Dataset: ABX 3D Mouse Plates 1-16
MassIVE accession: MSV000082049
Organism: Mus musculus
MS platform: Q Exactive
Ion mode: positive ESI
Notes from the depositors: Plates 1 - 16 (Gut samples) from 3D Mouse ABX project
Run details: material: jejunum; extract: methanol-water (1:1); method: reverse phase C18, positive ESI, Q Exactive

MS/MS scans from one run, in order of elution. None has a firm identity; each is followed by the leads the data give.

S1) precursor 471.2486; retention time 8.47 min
67.0541:8 = C5H7+
74.0465:7
81.0701:10 = C6H9+
90.9768:20
95.0854:8 = C7H11+
134.9818:58 = CH5NaO4P+
377.2675:11 = C21H38NaO4+
471.2484:100 = C22H41NaO7P+ (precursor)
ID: Ion C22H41NaO7P+, likely [M+Na]+ of C22H41O7P; structure open. Likely class: Glycerophospholipids. This scan alone may not settle the call. Confidence 0.89.
Ranked candidates for C22H41O7P [M+Na]+: CCCCCC=CCC=CCCCCCCCC(=O)OCC(O)COP(=O)(O)OC 0.37 | CCCCCC=CCC=CCCCCCCCC(=O)OC(CO)COP(=O)(O)OC (in silico) 0.04 | other 0.59

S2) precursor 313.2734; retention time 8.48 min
57.0339:4 = C3H5O+
57.0704:45 = C4H9+
69.0703:6 = C5H9+
71.0859:44 = C5H11+
81.0704:10 = C6H9+
83.0858:9 = C6H11+
85.1012:20 = C6H13+
95.0855:26 = C7H11+
237.2995:5
257.2467:5 = C16H33O2+
299.3081:5
313.2733:100 = C19H37O3+ (precursor)
ID: Likely the lipid MG 16:0 (C19H38O4, [M+H-H2O]+). Confidence 0.82.

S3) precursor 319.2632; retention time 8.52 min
67.0546:10 = C5H7+
81.0701:35 = C6H9+
93.0700:34 = C7H9+
95.0857:25 = C7H11+
107.0854:19 = C8H11+
119.0857:16 = C9H11+
121.1013:40 = C9H13+
133.1012:10 = C10H13+
135.1169:26 = C10H15+
147.1171:16 = C11H15+
149.1320:9 = C11H17+
161.1322:8 = C12H17+
163.1480:8 = C12H19+
177.1637:8 = C13H21+
185.1326:8
189.1274:7 = C13H17O+
203.1798:10 = C15H23+
235.1692:9 = C15H23O2+
245.2256:16
269.2257:8 = C20H29+
287.2369:20 = C20H31O+
319.2633:100 = C21H35O2+ (precursor)
ID: A weak lead: FA 20:3;O methyl ester, C21H36O3, [M+H-H2O]+. Confidence 0.73.

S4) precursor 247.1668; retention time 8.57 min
121.1018:4
124.0869:100 = C6H10N3+
168.8563:3
ID: Best ion formula, uncertain: C12H19N6+. This scan alone may not settle the call. Confidence 0.84.

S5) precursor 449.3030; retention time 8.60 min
57.0339:2
58.0339:2
85.1016:3
95.0854:3
98.9842:35 = H4O4P+
155.0106:69 = C3H8O5P+
174.8474:3
183.0419:100 = C5H12O5P+
313.2693:4
ID: Best ion formula, uncertain: C23H46O6P+. This scan alone may not settle the call. Confidence 0.70.

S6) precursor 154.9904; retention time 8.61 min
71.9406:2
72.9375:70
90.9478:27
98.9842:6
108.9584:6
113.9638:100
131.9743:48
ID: Reads as inorganic or metal-containing ion. Confidence 0.80.

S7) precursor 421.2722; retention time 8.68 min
57.0704:3
64.9777:2
71.0859:5 = C5H11+
85.1016:3
95.0860:3
98.9843:36 = H4O4P+
155.0104:84 = C3H8O5P+
169.0269:3
183.0419:100 = C5H12O5P+
293.7874:3
ID: Best ion formula, uncertain: C21H42O6P+. Confidence 0.58.

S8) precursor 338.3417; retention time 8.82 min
55.0548:20 = C4H7+
57.0704:53 = C4H9+
67.0547:27 = C5H7+
69.0703:65 = C5H9+
71.0858:34 = C5H11+
81.0702:52 = C6H9+
83.0856:71 = C6H11+
93.0700:20 = C7H9+
95.0855:68 = C7H11+
97.1013:66 = C7H13+
100.0758:11 = C5H10NO+
107.0856:17 = C8H11+
109.1012:31 = C8H13+
111.1167:19 = C8H15+
114.0915:17 = C6H12NO+
121.1015:33 = C9H13+
123.1171:9 = C9H15+
135.1168:28 = C10H15+
149.1327:20 = C11H17+
303.3046:19 = C22H39+
321.3157:26 = C22H41O+
338.3421:100 = C22H44NO+ (precursor)
ID: Ion C22H44NO+, likely [M+H]+ of C22H43NO; structure open. Confidence 0.92.
